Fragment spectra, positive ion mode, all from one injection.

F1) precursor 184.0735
184.073 -> 100 C5H15NO4P+ precursor; 86.097 -> 26 C5H12N+ (loss of H3PO4); 125.000 -> 13 C2H6O4P+ (loss of C3H9N); 60.082 -> 6 C3H10N+
-> Composition C5H15NO4P+; not identified further. Retention 971 s.
Ranked candidates for C5H14NO4P [M]+: Phosphocholine, C[N+](C)(C)CCOP(=O)([O-])O (0.48); something else (0.52)

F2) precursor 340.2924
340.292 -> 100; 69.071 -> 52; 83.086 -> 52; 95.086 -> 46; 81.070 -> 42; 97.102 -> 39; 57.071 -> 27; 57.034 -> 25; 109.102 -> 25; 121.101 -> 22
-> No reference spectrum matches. Formula: undetermined. Fragments with one fitting formula: 121.101 C9H13+, 109.102 C8H13+, 97.102 C7H13+, 95.086 C7H11+, 83.086 C6H11+, 81.070 C6H9+, 69.071 C5H9+. Retention 971 s.

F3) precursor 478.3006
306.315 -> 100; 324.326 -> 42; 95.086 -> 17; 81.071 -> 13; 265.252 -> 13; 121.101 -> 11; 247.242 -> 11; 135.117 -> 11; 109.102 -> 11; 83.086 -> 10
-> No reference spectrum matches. Formula: undetermined. Fragments with one fitting formula: 135.117 C10H15+, 121.101 C9H13+, 109.102 C8H13+, 95.086 C7H11+, 83.086 C6H11+, 81.071 C6H9+. Retention 972 s.

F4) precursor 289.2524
289.252 -> 100 C20H33O+ precursor; 271.242 -> 59; 121.101 -> 28 C9H13+; 135.117 -> 17 C10H15+; 173.133 -> 15 C13H17+; 145.101 -> 15 C11H13+; 131.086 -> 14 C10H11+; 81.070 -> 14 C6H9+; 205.195 -> 13 C15H25+ (loss of C5H8O); 95.086 -> 12 C7H11+
-> Composition C20H33O+; not identified further. Likely class: Fatty Acyls. Retention 974 s.

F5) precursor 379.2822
379.282 -> 100 C21H40NaO4+ precursor; 67.003 -> 43 H3O4+; 287.236 -> 30 C18H32NaO+ (loss of C3H8O3); 57.071 -> 19 C4H9+; 95.086 -> 19 C7H11+; 269.227 -> 18 C20H29+; 80.948 -> 16; 133.101 -> 11 C10H13+; 67.005 -> 10; 119.086 -> 8 C9H11+
-> Probably MG 18:1, C21H40O4, as [M+Na]+. Another ion of the same compound would help confirm this. Retention 975 s.

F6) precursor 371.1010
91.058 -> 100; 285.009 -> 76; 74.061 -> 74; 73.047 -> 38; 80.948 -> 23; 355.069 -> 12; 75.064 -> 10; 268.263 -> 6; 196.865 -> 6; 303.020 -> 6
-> Likely metal adduct ion. Retention 975 s.

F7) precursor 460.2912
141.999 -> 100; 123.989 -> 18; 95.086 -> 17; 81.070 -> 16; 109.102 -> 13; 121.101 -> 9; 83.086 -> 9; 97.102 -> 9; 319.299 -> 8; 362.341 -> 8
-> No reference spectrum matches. Tentative formulas, best first: C24H46NO3S2+ (score 0.76, explains 87%). Top candidate: [M+H]+ of C24H45NO3S2. Assuming C24H46NO3S2+: fragments: 141.999 C2H8NO2S2+, 123.989 C2H6NOS2+, 121.101 C9H13+, 109.102 C8H13+, 97.102 C7H13+, 95.086 C7H11+, 83.086 C6H11+, 81.070 C6H9+. Retention 978 s.

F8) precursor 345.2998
74.061 -> 100; 95.086 -> 58 C7H11+; 83.086 -> 43 C6H11+; 71.086 -> 41 C5H11+; 57.071 -> 37 C4H9+; 109.102 -> 34 C8H13+; 97.102 -> 34 C7H13+; 85.102 -> 31 C6H13+; 81.070 -> 30 C6H9+; 327.289 -> 30
-> Composition C20H41O4+; not identified further. Likely class: Glycerolipids. Retention 985 s.

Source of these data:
Source given for the study: Bathymodiolus antarcticus|1684310
Mass spectrometer: Q Exactive
Preparation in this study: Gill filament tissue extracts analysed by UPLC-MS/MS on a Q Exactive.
Material: gill filament
Study: MetaboLights MTBLS746 - GNPS Spatial metabolomics of in situ, host-microbe interactions (UPLC-MS/MS assay)
Tags: GNPS Metabolomics MetaboLights
MassIVE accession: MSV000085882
